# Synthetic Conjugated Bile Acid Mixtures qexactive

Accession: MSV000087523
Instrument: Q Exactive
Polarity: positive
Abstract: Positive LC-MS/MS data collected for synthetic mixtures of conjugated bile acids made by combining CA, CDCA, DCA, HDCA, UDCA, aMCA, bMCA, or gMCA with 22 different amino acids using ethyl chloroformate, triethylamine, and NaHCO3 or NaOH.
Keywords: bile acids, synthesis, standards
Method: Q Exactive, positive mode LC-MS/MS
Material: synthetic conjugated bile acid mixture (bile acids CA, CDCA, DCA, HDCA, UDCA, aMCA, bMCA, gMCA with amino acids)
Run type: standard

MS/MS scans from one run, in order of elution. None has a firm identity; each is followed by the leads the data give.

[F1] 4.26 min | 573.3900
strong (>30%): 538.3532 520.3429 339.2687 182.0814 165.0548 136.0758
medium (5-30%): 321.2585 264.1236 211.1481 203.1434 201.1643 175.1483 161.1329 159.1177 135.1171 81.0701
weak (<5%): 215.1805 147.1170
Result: [M+NH4]+ of C33H49NO6; probably Tyr-DCA, CC(CCC(=O)NC(Cc1ccc(O)cc1)C(=O)O)C1CCC2C3CCC4CC(O)CCC4(C)C3CC(O)C12C or a near isomer. Class: Steroids and steroid derivatives.
Peak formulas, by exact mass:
538.3532 C33H48NO5+ loss of H2O + NH3
520.3429 C33H46NO4+ loss of 2 H2O + NH3
339.2687 C24H35O+
321.2585 C24H33+
264.1236 C14H18NO4+
215.1805 C16H23+
211.1481 C16H19+
203.1434 C14H19O+
201.1643 C15H21+
182.0814 C9H12NO3+
175.1483 C13H19+
165.0548 C9H9O3+
161.1329 C12H17+
159.1177 C12H15+
147.1170 C11H15+
136.0758 C8H10NO+
135.1171 C10H15+
81.0701 C6H9+

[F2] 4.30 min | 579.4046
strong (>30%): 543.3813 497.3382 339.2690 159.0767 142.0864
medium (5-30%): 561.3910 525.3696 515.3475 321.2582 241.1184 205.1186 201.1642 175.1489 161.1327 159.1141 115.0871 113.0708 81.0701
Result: By mass alone: 161.1327 C12H17+, 159.0767 C6H11N2O3+, 142.0864 C7H12NO2+, 115.0871 C5H11N2O+, 113.0708 C5H9N2O+, 81.0701 C6H9+.

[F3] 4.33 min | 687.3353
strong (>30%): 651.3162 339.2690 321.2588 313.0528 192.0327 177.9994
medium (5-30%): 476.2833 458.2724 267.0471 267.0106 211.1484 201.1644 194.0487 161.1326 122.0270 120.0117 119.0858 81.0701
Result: By mass alone: 161.1326 C12H17+, 119.0858 C9H11+, 81.0701 C6H9+.

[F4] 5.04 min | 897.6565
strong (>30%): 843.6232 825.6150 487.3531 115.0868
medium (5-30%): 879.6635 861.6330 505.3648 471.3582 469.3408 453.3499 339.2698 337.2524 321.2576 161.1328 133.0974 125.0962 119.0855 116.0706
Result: Mass differences fit 3 H2O to 843.6232. By mass alone: 161.1328 C12H17+, 133.0974 C5H13N2O2+, 125.0962 C8H13O+, 119.0855 C9H11+, 116.0706 C5H10NO2+, 115.0868 C5H11N2O+.

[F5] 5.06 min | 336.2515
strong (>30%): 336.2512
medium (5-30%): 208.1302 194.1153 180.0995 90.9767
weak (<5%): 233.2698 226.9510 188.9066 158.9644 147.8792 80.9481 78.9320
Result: The ion is C18H35NNaO3+. This scan alone may not settle the call.
Peak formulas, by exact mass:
336.2512 precursor
208.1302 C10H19NNaO2+
194.1153 C9H17NNaO2+
180.0995 C8H15NNaO2+
Possible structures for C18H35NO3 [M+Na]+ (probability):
9-(nonanoylamino)nonanoic Acid, CCCCCCCCC(=O)NCCCCCCCCC(=O)O, p=5%
N-palmitoylglycine, CCCCCCCCCCCCCCCC(=O)NCC(=O)O, p=3%
GABA-C14:0, CCCCCCCCCCCCCC(=O)NCCCC(=O)O, p=3%
something else, p=89%

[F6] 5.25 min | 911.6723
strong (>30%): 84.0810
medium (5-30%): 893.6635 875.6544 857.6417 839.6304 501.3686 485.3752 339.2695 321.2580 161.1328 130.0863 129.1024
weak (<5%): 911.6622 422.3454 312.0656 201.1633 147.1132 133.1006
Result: By mass alone: 161.1328 C12H17+, 130.0863 C6H12NO2+, 129.1024 C6H13N2O+, 84.0810 C5H10N+. Possible markers: 84.0810 (lysine or pipecolate immonium).

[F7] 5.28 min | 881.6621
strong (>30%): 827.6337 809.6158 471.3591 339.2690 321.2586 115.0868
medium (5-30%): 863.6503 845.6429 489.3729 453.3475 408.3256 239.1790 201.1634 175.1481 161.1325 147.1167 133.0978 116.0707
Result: Likely formula C53H88N2O8 ([M+H]+, ion C53H89N2O8+). Class: Steroids and steroid derivatives.
Peak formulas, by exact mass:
863.6503 C53H87N2O7+ loss of H2O
845.6429 C53H85N2O6+ loss of 2 H2O
809.6158 C50H83NO7+•
489.3729 C34H49O2+
471.3591 C29H47N2O3+
453.3475 C29H45N2O2+
408.3256 C28H42NO+
339.2690 C24H35O+
321.2586 C24H33+
239.1790 C18H23+
201.1634 C15H21+
175.1481 C13H19+
161.1325 C12H17+
147.1167 C11H15+
133.0978 C5H13N2O2+
116.0707 C5H10NO2+
115.0868 C5H11N2O+
Possible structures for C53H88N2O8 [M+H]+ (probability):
CC(CCC(=O)NCCCC(NC(=O)CCC(C)C1CCC2C3CCC4CC(O)CCC4(C)C3CC(O)C12C)C(=O)O)C1CCC2C3CCC4CC(O)CCC4(C)C3CC(O)C12C (in silico), p=14%
CC(CCC(=O)NCCCC(NC(=O)CCC(C)C1CCC2C3C(O)CC4CC(O)CCC4(C)C3CCC12C)C(=O)O)C1CCC2C3C(O)CC4CC(O)CCC4(C)C3CCC12C (in silico), p=8%
something else, p=78%

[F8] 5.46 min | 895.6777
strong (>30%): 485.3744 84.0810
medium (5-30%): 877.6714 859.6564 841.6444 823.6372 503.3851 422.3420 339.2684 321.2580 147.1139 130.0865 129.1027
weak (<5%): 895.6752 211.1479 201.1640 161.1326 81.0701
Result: Likely formula C54H90N2O8 ([M+H]+, ion C54H91N2O8+). Class: Steroids and steroid derivatives.
Peak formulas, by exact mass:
895.6752 precursor
859.6564 C54H87N2O6+ loss of 2 H2O
823.6372 C54H83N2O4+ loss of H8O4
503.3851 C30H51N2O4+
485.3744 C30H49N2O3+
422.3420 C29H44NO+
339.2684 C24H35O+
321.2580 C24H33+
211.1479 C16H19+
161.1326 C12H17+
147.1139 C6H15N2O2+
130.0865 C6H12NO2+
129.1027 C6H13N2O+
84.0810 C5H10N+
Possible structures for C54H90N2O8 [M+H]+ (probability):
CC(CCC(=O)NCCCCC(NC(=O)CCC(C)C1CCC2C3CCC4CC(O)CCC4(C)C3CC(O)C12C)C(=O)O)C1CCC2C3CCC4CC(O)CCC4(C)C3CC(O)C12C, p=34%
something else, p=66%

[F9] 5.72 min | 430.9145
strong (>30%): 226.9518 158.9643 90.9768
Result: Likely salt cluster ion: C6H6O12Na7+.

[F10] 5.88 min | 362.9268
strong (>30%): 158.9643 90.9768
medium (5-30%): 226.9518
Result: Reads as inorganic or metal-containing ion.

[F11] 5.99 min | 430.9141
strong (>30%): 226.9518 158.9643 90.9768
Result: Likely salt cluster ion: C6H6O12Na7+.

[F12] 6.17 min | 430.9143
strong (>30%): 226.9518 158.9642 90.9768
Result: Likely salt cluster ion: C6H6O12Na7+.

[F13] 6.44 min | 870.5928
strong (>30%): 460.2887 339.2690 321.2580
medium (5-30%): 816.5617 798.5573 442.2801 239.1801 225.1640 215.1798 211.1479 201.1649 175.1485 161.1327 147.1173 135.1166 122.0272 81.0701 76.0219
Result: By mass alone: 161.1327 C12H17+, 147.1173 C11H15+, 135.1166 C10H15+, 81.0701 C6H9+.

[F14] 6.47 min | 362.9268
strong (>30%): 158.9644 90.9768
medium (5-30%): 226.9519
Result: Likely salt cluster ion: C5H5O10Na6+.

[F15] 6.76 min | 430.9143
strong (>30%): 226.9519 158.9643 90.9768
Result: Likely salt cluster ion: C6H6O12Na7+.
